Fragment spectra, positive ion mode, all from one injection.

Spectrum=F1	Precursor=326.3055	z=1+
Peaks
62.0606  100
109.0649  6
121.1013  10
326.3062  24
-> Probably NAE 18:1, C20H39NO2, as [M+H]+. (p = 0.90). tR 6.2 min.
Peaks:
326.3062 = C20H40NO2+ precursor
121.1013 = C9H13+
109.0649 = C7H9O+
62.0606 = C2H8NO+

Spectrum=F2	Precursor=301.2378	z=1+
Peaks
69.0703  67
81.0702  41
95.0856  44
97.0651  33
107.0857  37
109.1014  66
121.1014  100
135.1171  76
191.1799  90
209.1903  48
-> A weak lead: MG 14:1, C17H32O4, [M+H]+. (p = 0.56). tR 5.4 min.
Peaks:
209.1903 = C14H25O+ (C3H8O3 lost)
191.1799 = C14H23+ (C3H10O4 lost)
135.1171 = C10H15+ (C7H18O4 lost)
121.1014 = C9H13+ (C8H20O4 lost)
109.1014 = C8H13+ (C9H20O4 lost)
107.0857 = C8H11+ (C9H22O4 lost)
97.0651 = C6H9O+
95.0856 = C7H11+
81.0702 = C6H9+
69.0703 = C5H9+

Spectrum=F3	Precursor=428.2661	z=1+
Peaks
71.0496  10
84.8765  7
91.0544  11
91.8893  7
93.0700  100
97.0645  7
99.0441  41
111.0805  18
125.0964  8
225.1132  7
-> Fragments with one fitting formula: 125.0964 C8H13O+, 111.0805 C7H11O+, 99.0441 C5H7O2+, 97.0645 C6H9O+, 93.0700 C7H9+, 91.0544 C7H7+, 71.0496 C4H7O+. Tentative formulas, best first: C22H38NO7+ (score 0.13, explains 80%). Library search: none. tR 5.0 min.

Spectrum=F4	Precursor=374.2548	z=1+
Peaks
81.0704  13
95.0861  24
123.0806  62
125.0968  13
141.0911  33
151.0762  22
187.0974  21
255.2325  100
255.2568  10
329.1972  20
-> Precursor loses C2H7N to 329.1972. Fragments with one fitting formula: 141.0911 C8H13O2+, 125.0968 C8H13O+, 95.0861 C7H11+, 81.0704 C6H9+. Tentative formulas, best first: C19H36NO6+ (score 0.43, explains 68%). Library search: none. tR 5.0 min.

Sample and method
Sample origin: Homo sapiens
Mass spectrometer: Q Exactive
Study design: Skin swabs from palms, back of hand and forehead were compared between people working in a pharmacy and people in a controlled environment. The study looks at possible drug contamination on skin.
Material: skin swab
Title: Pharm vs Control Skin study
